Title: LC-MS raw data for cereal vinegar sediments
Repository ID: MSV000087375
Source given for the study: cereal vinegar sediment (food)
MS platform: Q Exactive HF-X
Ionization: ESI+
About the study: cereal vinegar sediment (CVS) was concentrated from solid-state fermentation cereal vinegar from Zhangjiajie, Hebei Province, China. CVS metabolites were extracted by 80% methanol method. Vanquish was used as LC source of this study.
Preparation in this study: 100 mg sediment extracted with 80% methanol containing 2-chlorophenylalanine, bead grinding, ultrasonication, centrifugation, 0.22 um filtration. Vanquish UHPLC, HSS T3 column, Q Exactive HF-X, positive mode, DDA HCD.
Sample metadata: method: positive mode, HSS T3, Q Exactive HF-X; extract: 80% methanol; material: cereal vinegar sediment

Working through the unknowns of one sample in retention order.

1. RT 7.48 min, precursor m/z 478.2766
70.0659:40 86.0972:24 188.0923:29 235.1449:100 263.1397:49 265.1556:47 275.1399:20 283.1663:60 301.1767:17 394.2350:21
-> Best ion formula, uncertain: C21H40N3O9+. This spectrum alone may not be enough to confirm it.
Fragment ions: 70.0659 = C4H8N+; 86.0972 = C5H12N+; 188.0923 = C8H14NO4+; 235.1449 = C13H19N2O2+; 283.1663 = C14H23N2O4+; 301.1767 = C14H25N2O5+; 394.2350 = C20H32N3O5+ loss of CH8O4

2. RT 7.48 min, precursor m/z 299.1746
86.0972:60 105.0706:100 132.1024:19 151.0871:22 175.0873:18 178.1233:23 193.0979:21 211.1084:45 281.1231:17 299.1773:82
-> By mass alone: 151.0871 C8H11N2O+, 132.1024 C6H14NO2+, 105.0706 C8H9+, 86.0972 C5H12N+. Possible markers: 86.0972 (leucine or isoleucine immonium).

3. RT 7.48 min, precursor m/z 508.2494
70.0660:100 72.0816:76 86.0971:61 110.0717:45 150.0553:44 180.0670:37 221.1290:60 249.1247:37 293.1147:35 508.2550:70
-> Formula candidates: C21H38N3O11+ (score 0.12, explains 95%). By mass alone: 110.0717 C5H8N3+, 86.0971 C5H12N+, 72.0816 C4H10N+, 70.0660 C4H8N+. Possible markers: 110.0717 (histidine immonium), 86.0971 (leucine or isoleucine immonium), 70.0660 (proline immonium).

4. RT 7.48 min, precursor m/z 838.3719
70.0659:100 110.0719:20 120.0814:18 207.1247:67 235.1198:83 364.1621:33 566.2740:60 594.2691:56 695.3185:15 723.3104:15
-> By mass alone: 120.0814 C8H10N+, 110.0719 C5H8N3+, 70.0659 C4H8N+. Possible markers: 120.0814 (phenylalanine immonium), 110.0719 (histidine immonium), 70.0659 (proline immonium).

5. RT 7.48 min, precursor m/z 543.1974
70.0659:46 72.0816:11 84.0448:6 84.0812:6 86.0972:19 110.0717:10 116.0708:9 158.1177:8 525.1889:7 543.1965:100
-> Losses from the precursor: H2O to 525.1889. By mass alone: 116.0708 C5H10NO2+, 110.0717 C5H8N3+, 86.0972 C5H12N+, 84.0812 C5H10N+, 84.0448 C4H6NO+, 72.0816 C4H10N+, 70.0659 C4H8N+. Possible markers: 110.0717 (histidine immonium), 86.0972 (leucine or isoleucine immonium), 70.0659 (proline immonium).

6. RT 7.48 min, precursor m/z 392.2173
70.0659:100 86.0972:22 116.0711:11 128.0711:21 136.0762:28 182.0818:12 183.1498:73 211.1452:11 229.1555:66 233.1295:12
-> Best ion formula, uncertain: C20H30N3O5+.
Fragment ions: 70.0659 = C4H8N+; 86.0972 = C5H12N+; 116.0711 = C5H10NO2+; 128.0711 = C6H10NO2+; 136.0762 = C8H10NO+; 182.0818 = C9H12NO3+; 183.1498 = C10H19N2O+; 211.1452 = C11H19N2O2+; 229.1555 = C11H21N2O3+; 233.1295 = C13H17N2O2+

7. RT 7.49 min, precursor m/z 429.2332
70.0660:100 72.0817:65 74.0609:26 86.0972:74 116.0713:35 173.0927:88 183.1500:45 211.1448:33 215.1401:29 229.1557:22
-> Best ion formula, uncertain: C19H33N4O7+.
Fragment ions: 70.0660 = C4H8N+; 72.0817 = C4H10N+; 74.0609 = C3H8NO+; 86.0972 = C5H12N+; 116.0713 = C5H10NO2+; 173.0927 = C7H13N2O3+; 183.1500 = C10H19N2O+; 211.1448 = C11H19N2O2+; 215.1401 = C10H19N2O3+; 229.1557 = C11H21N2O3+

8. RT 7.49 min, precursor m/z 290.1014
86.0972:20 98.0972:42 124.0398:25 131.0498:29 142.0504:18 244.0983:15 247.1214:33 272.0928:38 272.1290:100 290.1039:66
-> Best ion formula, uncertain: C15H16NO5+. A better scan would help confirm this.

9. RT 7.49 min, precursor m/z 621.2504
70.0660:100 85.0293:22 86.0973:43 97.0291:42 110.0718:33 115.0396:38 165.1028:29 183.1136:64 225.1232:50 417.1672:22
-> By mass alone: 165.1028 C9H13N2O+, 115.0396 C5H7O3+, 110.0718 C5H8N3+, 97.0291 C5H5O2+, 86.0973 C5H12N+, 85.0293 C4H5O2+, 70.0660 C4H8N+. Possible markers: 110.0718 (histidine immonium), 86.0973 (leucine or isoleucine immonium), 70.0660 (proline immonium).

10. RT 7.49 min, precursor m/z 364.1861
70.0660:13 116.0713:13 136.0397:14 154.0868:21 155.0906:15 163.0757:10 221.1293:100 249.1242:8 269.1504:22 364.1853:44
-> Best ion formula, uncertain: C18H26N3O5+. This spectrum alone may not be enough to confirm it.
Structure candidates for C18H25N3O5 [M+H]+, most likely first: 0.39 Thr-Pro-Phe, CC(O)C(N)C(=O)N1CCCC1C(=O)NC(Cc1ccccc1)C(=O)O; 0.61 none of these
Fragment ions: 70.0660 = C4H8N+; 116.0713 = C5H10NO2+; 136.0397 = C7H6NO2+; 154.0868 = C8H12NO2+; 163.0757 = C10H11O2+; 221.1293 = C12H17N2O2+; 249.1242 = C13H17N2O3+; 269.1504 = C13H21N2O4+ loss of C5H5NO; 364.1853 = C18H26N3O5+ precursor

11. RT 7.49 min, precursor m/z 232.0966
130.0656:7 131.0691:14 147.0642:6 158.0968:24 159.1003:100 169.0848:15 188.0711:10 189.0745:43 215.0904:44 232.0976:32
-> Composition C13H14NO3+; not identified further. This ion alone may not settle the call. Much of the strong signal is not assigned to this ion.

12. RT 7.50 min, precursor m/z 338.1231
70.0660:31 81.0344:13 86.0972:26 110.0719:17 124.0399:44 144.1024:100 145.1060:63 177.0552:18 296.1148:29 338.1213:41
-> Best ion formula, uncertain: C16H20NO7+.
Fragment ions: 70.0660 = C4H8N+; 81.0344 = C5H5O+; 86.0972 = C5H12N+; 124.0399 = C6H6NO2+; 144.1024 = C7H14NO2+; 177.0552 = C10H9O3+; 296.1148 = C14H18NO6+ loss of C2H2O; 338.1213 = C16H20NO7+ precursor

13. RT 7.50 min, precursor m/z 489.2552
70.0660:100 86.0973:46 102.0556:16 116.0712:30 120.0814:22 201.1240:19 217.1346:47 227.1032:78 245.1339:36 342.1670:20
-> Best ion formula, uncertain: C21H37N4O9+.
Fragment ions: 70.0660 = C4H8N+; 86.0973 = C5H12N+; 102.0556 = C4H8NO2+; 116.0712 = C5H10NO2+; 120.0814 = C8H10N+; 201.1240 = C9H17N2O3+; 217.1346 = C13H17N2O+; 227.1032 = C10H15N2O4+; 245.1339 = C19H17+; 342.1670 = C15H24N3O6+

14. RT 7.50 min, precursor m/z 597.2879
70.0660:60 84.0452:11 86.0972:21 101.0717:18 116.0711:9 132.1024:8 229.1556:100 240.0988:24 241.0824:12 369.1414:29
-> C26H41N6O10+; most likely C26H40N6O10 as [M+H]+. No structure assigned.
Fragment ions: 70.0660 = C4H8N+; 84.0452 = C4H6NO+; 86.0972 = C5H12N+; 101.0717 = C4H9N2O+; 116.0711 = C5H10NO2+; 132.1024 = C6H14NO2+; 229.1556 = C11H21N2O3+; 240.0988 = C10H14N3O4+; 241.0824 = C10H13N2O5+; 369.1414 = C15H21N4O7+

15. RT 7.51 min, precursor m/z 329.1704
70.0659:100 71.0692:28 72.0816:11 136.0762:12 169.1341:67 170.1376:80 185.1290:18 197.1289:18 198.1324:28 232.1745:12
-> Best ion formula, uncertain: C15H25N2O6+.
Fragment ions: 70.0659 = C4H8N+; 72.0816 = C4H10N+; 136.0762 = C8H10NO+; 169.1341 = C9H17N2O+; 185.1290 = C9H17N2O2+; 197.1289 = C10H17N2O2+

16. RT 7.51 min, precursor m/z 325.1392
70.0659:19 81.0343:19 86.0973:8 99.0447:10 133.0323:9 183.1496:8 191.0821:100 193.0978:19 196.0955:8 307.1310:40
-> [M+H]+ of C15H20N2O6, probably Quinoxalinedione + 2Methyl +, Cc1cc2[nH]c(=O)c(=O)n(CC(O)C(O)C(O)CO)c2cc1C. Class: Diazanaphthalenes.
Structure candidates for C15H20N2O6 [M+H]+, most likely first: 0.78 Quinoxalinedione + 2Methyl +, Cc1cc2[nH]c(=O)c(=O)n(CC(O)C(O)C(O)CO)c2cc1C; 0.22 none of these
Fragment ions: 70.0659 = C4H8N+; 81.0343 = C5H5O+; 86.0973 = C5H12N+; 99.0447 = C5H7O2+; 191.0821 = C10H11N2O2+ from *n1c(=O)c(=O)[nH]c2cc(C)c(C)cc21; 193.0978 = C10H13N2O2+; 307.1310 = C15H19N2O5+ loss of H2O

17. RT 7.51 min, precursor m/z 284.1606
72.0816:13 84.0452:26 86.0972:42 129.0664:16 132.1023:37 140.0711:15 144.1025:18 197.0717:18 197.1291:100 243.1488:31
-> Best ion formula, uncertain: C13H22N3O4+.
Fragment ions: 72.0816 = C4H10N+; 84.0452 = C4H6NO+; 86.0972 = C5H12N+; 129.0664 = C5H9N2O2+; 132.1023 = C6H14NO2+; 140.0711 = C7H10NO2+; 144.1025 = C7H14NO2+; 197.1291 = C10H17N2O2+ loss of C3H5NO2

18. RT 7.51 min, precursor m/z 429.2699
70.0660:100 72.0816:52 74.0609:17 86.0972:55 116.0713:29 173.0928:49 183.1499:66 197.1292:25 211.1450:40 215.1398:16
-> Best ion formula, uncertain: C20H37N4O6+. This ion alone may not settle the call.
Fragment ions: 70.0660 = C4H8N+; 72.0816 = C4H10N+; 74.0609 = C3H8NO+; 86.0972 = C5H12N+; 116.0713 = C5H10NO2+; 173.0928 = C7H13N2O3+; 183.1499 = C10H19N2O+; 197.1292 = C10H17N2O2+; 211.1450 = C11H19N2O2+; 215.1398 = C10H19N2O3+

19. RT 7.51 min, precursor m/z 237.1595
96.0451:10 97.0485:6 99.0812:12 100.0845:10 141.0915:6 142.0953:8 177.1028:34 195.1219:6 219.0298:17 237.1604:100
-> Best ion formula, uncertain: C13H21N2O2+. This ion alone may not settle the call.
Fragment ions: 96.0451 = C5H6NO+; 99.0812 = C6H11O+; 141.0915 = C8H13O2+ loss of C5H8N2; 177.1028 = C10H13N2O+ loss of C3H8O; 237.1604 = C13H21N2O2+ precursor

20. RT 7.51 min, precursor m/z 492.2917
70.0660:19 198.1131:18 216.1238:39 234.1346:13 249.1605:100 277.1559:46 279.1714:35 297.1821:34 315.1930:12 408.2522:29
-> Best ion formula, uncertain: C22H42N3O9+.
Fragment ions: 70.0660 = C4H8N+; 198.1131 = C10H16NO3+; 216.1238 = C10H18NO4+; 234.1346 = C10H20NO5+; 249.1605 = C14H21N2O2+; 297.1821 = C15H25N2O4+; 315.1930 = C15H27N2O5+; 408.2522 = C21H34N3O5+ loss of CH8O4

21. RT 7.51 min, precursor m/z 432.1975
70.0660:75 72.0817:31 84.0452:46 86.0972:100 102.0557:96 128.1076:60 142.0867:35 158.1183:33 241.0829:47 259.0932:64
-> Formula candidates: C18H30N3O9+ (score 0.84, explains 93%). If C18H30N3O9+: fragment formulas: 259.0932 C10H15N2O6+, 241.0829 C10H13N2O5+, 158.1183 C8H16NO2+, 142.0867 C7H12NO2+, 128.1076 C7H14NO+, 102.0557 C4H8NO2+, 86.0972 C5H12N+, 84.0452 C4H6NO+, 72.0817 C4H10N+, 70.0660 C4H8N+.

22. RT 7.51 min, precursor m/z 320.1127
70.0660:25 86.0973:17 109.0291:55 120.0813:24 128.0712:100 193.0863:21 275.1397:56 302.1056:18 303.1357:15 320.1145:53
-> C16H18NO6+; most likely C16H17NO6 as [M+H]+. No structure assigned.
Fragment ions: 70.0660 = C4H8N+; 86.0973 = C5H12N+; 109.0291 = C6H5O2+; 120.0813 = C8H10N+; 128.0712 = C6H10NO2+; 193.0863 = C11H13O3+; 320.1145 = C16H18NO6+ precursor

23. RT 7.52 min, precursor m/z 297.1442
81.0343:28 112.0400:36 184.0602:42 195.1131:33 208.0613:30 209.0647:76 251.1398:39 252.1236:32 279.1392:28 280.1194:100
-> Losses from the precursor: NH3 to 280.1194, CH3NO to 252.1236, CH2O2 to 251.1398. By mass alone: 112.0400 C5H6NO2+, 81.0343 C5H5O+.

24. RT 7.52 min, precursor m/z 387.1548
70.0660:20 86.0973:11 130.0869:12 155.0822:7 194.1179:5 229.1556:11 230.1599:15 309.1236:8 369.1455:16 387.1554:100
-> Best ion formula, uncertain: C20H23N2O6+.
Fragment ions: 70.0660 = C4H8N+; 86.0973 = C5H12N+; 130.0869 = C6H12NO2+; 155.0822 = C7H11N2O2+; 194.1179 = C11H16NO2+; 309.1236 = C18H17N2O3+ loss of C2H6O3; 369.1455 = C20H21N2O5+ loss of H2O; 387.1554 = C20H23N2O6+ precursor

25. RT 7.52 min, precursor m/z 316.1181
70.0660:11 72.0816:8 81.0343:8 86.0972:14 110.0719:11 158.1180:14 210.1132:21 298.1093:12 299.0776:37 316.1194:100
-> Best ion formula, uncertain: C17H18NO5+. This ion alone may not settle the call.

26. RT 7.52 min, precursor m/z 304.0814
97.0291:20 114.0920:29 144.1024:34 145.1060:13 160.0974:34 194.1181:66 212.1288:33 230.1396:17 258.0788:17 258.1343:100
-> By mass alone: 160.0974 C7H14NO3+, 144.1024 C7H14NO2+, 114.0920 C6H12NO+, 97.0291 C5H5O2+.

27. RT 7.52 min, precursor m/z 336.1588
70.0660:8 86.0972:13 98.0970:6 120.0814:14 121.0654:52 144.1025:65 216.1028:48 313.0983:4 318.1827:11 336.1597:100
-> Best ion formula, uncertain: C21H22NO3+.
Fragment ions: 70.0660 = C4H8N+; 86.0972 = C5H12N+; 98.0970 = C6H12N+; 120.0814 = C8H10N+; 121.0654 = C8H9O+; 144.1025 = C7H14NO2+; 216.1028 = C13H14NO2+; 336.1597 = C21H22NO3+ precursor

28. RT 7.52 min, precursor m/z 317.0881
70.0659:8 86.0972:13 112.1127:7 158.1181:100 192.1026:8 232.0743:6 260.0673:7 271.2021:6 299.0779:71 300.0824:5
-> Losses from the precursor: H2O to 299.0779. By mass alone: 112.1127 C7H14N+, 86.0972 C5H12N+, 70.0659 C4H8N+.

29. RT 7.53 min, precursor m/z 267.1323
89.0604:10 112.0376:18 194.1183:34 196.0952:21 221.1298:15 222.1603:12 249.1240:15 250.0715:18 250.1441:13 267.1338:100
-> Losses from the precursor: H2O to 249.1240. By mass alone: 89.0604 C4H9O2+. Possible markers: 89.0604 (polyethylene glycol unit).

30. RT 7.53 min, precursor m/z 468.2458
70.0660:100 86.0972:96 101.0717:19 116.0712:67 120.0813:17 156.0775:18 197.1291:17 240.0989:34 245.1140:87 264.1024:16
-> C21H34N5O7+; most likely C21H33N5O7 as [M+H]+. No structure assigned. A better scan would help confirm this.
Structure candidates for C21H33N5O7 [M+H]+, most likely first: 0.16 CC(C)CC(NC(=O)C1CCCN1C(=O)C(CCC(N)=O)NC(=O)C1CCC(=O)N1)C(=O)O; 0.05 CCC(C)C(NC(=O)C1CCCN1C(=O)C(CCC(N)=O)NC(=O)C1CCC(=O)N1)C(=O)O (in silico); 0.79 none of these
Fragment ions: 70.0660 = C4H8N+; 86.0972 = C5H12N+; 101.0717 = C4H9N2O+; 116.0712 = C5H10NO2+; 120.0813 = C8H10N+; 156.0775 = C6H10N3O2+; 197.1291 = C10H17N2O2+; 240.0989 = C10H14N3O4+; 245.1140 = C10H17N2O5+
